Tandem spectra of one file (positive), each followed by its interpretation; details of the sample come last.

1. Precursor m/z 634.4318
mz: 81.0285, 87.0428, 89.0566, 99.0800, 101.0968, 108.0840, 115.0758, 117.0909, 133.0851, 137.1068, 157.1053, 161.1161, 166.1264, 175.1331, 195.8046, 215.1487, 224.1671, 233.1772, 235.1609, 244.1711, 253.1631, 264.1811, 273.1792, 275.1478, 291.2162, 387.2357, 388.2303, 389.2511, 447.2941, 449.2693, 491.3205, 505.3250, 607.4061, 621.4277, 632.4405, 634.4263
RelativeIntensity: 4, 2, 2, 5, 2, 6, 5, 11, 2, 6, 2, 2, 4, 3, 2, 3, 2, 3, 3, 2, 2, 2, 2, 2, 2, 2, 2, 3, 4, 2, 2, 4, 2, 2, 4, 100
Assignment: Fragments with one fitting formula: 137.1068 C8H13N2+, 117.0909 C6H13O2+. No confident formula. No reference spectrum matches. Retention 518 s.

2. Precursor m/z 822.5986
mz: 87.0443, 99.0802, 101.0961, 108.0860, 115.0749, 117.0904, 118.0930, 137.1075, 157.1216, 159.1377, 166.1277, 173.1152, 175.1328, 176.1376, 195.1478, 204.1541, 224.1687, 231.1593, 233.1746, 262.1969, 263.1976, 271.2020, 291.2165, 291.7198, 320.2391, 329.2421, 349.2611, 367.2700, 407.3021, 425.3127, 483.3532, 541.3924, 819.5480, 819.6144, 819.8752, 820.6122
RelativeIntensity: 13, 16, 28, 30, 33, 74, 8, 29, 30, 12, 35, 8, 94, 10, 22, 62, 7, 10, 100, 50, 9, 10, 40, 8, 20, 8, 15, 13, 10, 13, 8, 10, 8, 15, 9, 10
annotation: C4H7O2+, C6H11O+, C6H13O+, -, C6H11O2+, C6H13O2+, -, -, C9H17O2+, C9H19O2+, -, -, C9H19O3+, -, -, -, -, C12H23O4+, C12H25O4+, -, -, -, C15H31O5+, -, -, -, C21H35NO3+•, C21H37NO4+•, -, C24H43NO5+•, -, -, -, -, -, -
Assignment: Tentative composition C47H85NO8P+. Retention 518 s.

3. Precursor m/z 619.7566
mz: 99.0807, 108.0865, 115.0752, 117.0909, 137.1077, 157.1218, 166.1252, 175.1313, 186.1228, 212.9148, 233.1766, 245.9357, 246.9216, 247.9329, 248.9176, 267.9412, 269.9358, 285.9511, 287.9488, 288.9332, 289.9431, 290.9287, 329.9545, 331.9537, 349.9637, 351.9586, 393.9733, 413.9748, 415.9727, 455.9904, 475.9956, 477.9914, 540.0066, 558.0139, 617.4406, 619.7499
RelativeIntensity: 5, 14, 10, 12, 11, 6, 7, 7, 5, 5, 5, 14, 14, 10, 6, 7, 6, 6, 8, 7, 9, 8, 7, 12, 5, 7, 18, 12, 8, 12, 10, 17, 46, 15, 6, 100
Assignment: Reads as inorganic or metal-containing ion. Retention 519 s.

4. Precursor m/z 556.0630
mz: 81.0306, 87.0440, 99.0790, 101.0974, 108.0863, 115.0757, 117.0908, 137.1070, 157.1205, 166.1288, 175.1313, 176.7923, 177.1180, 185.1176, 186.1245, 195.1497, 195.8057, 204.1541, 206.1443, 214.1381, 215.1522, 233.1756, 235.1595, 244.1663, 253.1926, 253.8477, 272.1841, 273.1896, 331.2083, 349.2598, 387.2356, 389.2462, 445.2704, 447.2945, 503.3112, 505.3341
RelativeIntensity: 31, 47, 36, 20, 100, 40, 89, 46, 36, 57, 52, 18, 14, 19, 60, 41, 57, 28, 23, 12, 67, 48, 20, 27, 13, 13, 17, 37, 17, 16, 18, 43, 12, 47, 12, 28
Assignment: Fragments with one fitting formula: 137.1070 C8H13N2+, 117.0908 C6H13O2+, 115.0757 C6H11O2+, 87.0440 C4H7O2+. No confident formula. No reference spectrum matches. Retention 520 s.

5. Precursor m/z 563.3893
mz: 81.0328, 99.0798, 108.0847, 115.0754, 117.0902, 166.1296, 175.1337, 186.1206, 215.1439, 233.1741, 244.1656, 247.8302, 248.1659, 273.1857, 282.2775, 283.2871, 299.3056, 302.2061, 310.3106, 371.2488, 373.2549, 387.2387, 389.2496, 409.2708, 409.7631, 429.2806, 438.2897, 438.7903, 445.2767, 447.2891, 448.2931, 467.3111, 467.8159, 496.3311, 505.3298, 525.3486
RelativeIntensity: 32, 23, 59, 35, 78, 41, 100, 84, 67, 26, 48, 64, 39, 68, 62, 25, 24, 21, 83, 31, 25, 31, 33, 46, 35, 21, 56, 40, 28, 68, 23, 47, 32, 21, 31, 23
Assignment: Fragments with one fitting formula: 115.0754 C6H11O2+. No confident formula. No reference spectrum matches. Retention 520 s.

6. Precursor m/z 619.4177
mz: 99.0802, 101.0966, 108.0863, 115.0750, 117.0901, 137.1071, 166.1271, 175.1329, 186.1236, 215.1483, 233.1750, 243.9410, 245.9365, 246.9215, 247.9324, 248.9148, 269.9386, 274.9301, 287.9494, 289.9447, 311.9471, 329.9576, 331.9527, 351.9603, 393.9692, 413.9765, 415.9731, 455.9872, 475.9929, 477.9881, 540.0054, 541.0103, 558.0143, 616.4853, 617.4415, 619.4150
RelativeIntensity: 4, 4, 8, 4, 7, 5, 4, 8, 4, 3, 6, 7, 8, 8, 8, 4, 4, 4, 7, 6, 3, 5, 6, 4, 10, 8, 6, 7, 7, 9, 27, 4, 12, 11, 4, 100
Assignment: Fragments with one fitting formula: 137.1071 C8H13N2+, 115.0750 C6H11O2+, 101.0966 C6H13O+, 99.0802 C6H11O+. No confident formula. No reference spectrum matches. Retention 521 s.

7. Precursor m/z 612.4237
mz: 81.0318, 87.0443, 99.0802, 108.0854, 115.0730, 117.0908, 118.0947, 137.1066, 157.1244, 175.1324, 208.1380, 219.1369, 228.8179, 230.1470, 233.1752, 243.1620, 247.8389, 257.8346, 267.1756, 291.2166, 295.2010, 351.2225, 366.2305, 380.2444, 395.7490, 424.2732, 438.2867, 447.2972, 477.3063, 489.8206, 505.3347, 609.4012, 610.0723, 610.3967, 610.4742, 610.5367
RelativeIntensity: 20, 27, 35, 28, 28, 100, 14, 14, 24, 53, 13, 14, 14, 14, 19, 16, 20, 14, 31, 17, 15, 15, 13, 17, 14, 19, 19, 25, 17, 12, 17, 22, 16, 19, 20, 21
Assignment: Fragments with one fitting formula: 137.1066 C8H13N2+, 117.0908 C6H13O2+, 99.0802 C6H11O+, 87.0443 C4H7O2+. No confident formula. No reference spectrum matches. Retention 521 s.

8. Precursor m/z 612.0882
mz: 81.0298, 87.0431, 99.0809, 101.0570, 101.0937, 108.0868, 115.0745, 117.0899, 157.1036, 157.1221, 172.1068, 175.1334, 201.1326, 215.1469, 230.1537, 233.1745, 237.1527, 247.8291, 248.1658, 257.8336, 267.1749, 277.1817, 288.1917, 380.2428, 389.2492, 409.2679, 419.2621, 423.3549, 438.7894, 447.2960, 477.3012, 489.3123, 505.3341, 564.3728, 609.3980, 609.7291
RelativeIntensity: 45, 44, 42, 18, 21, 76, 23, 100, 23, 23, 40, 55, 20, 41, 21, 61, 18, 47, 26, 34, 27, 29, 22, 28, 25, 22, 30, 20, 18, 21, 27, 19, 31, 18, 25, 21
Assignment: Fragments with one fitting formula: 157.1221 C9H17O2+, 99.0809 C6H11O+. No confident formula. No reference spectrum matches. Retention 522 s.

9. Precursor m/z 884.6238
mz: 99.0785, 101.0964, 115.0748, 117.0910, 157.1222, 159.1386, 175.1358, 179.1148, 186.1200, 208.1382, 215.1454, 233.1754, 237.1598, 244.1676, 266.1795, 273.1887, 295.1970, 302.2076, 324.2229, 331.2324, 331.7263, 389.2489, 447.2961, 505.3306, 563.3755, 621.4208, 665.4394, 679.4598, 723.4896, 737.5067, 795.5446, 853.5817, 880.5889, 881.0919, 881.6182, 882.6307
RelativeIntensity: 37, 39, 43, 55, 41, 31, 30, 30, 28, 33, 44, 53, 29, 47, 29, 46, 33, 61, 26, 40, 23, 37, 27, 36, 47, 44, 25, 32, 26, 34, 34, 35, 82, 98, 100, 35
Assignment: Mass differences fit CH5N to 853.5817. Fragments with one fitting formula: 157.1222 C9H17O2+, 117.0910 C6H13O2+, 101.0964 C6H13O+. No confident formula. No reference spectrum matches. Retention 523 s.

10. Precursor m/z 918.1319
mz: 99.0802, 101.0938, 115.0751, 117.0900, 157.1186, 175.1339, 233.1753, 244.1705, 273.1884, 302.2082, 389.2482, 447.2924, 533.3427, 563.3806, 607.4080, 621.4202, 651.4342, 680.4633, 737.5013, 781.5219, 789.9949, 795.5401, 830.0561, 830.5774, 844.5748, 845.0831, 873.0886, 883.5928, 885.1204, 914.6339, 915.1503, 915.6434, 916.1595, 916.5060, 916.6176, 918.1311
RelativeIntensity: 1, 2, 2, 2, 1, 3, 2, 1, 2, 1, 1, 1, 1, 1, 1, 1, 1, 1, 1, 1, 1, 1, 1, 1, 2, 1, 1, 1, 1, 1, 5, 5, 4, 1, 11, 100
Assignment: Fragments with one fitting formula: 115.0751 C6H11O2+, 99.0802 C6H11O+. No confident formula. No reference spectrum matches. Retention 523 s.

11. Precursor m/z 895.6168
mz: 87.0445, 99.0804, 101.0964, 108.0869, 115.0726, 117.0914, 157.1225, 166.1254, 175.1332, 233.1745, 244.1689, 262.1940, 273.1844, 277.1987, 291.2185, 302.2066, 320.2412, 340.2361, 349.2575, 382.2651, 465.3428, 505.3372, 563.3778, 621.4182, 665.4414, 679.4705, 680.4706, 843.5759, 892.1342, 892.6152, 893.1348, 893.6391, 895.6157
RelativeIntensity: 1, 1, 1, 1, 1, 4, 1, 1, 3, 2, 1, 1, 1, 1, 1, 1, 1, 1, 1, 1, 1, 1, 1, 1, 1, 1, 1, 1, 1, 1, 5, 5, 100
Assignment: Fragments with one fitting formula: 157.1225 C9H17O2+, 117.0914 C6H13O2+, 101.0964 C6H13O+, 99.0804 C6H11O+, 87.0445 C4H7O2+. No confident formula. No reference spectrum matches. Retention 523 s.

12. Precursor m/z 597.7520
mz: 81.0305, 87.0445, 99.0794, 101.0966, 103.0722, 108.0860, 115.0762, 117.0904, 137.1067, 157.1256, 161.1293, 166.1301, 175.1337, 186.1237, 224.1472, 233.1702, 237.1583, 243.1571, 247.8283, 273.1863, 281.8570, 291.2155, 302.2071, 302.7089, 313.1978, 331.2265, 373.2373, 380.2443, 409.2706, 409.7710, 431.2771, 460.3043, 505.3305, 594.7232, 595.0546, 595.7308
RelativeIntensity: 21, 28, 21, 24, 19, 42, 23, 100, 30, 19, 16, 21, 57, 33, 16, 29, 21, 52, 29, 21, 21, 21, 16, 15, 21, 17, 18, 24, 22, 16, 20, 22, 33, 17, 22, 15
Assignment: Fragments with one fitting formula: 137.1067 C8H13N2+, 87.0445 C4H7O2+. No confident formula. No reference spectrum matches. Retention 524 s.

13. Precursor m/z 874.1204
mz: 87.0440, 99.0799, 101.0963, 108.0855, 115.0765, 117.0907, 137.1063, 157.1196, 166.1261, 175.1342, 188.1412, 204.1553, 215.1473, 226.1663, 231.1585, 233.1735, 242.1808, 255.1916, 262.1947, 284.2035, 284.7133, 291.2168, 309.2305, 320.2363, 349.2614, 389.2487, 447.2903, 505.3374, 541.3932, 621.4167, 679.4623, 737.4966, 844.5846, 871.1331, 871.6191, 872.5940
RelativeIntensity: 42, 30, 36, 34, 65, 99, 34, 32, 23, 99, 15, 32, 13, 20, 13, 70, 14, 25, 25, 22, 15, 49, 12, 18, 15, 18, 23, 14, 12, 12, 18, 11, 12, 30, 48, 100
annotation: C4H7O2+, C6H11O+, C6H13O+, -, -, C6H13O2+, C8H13N2+, -, -, C12H17N+•, C11H19NNa+, -, C7H20N4NaO2+, -, -, -, -, -, C12H28N3OS+, -, -, -, -, -, -, -, -, -, -, -, -, -, -, -, -, -
Assignment: Tentative composition C25H40N7NaO18P3S+. This scan alone may not settle the call. Retention 524 s.

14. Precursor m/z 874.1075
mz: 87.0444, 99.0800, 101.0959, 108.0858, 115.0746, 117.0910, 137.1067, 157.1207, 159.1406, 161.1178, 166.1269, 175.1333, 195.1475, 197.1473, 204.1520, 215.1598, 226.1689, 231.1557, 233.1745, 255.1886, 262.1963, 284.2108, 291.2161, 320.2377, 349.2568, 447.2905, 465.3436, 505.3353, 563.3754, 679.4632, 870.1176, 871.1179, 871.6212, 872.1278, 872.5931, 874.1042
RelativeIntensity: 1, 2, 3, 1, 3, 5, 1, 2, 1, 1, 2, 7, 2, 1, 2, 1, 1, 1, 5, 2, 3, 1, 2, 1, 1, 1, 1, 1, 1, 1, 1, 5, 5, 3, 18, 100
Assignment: Fragments with one fitting formula: 137.1067 C8H13N2+, 117.0910 C6H13O2+, 101.0959 C6H13O+, 87.0444 C4H7O2+. No confident formula. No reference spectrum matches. Retention 526 s.

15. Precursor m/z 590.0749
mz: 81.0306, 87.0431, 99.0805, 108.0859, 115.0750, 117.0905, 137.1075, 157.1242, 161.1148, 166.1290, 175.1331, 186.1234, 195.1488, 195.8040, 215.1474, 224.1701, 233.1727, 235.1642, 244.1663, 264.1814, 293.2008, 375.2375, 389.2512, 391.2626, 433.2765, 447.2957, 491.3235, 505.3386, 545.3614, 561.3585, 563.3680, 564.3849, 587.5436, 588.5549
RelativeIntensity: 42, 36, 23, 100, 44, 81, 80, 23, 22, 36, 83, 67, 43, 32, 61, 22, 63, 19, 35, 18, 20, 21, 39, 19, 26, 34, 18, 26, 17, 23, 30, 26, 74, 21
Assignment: Fragments with one fitting formula: 137.1075 C8H13N2+, 117.0905 C6H13O2+, 115.0750 C6H11O2+, 99.0805 C6H11O+. No confident formula. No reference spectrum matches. Retention 526 s.
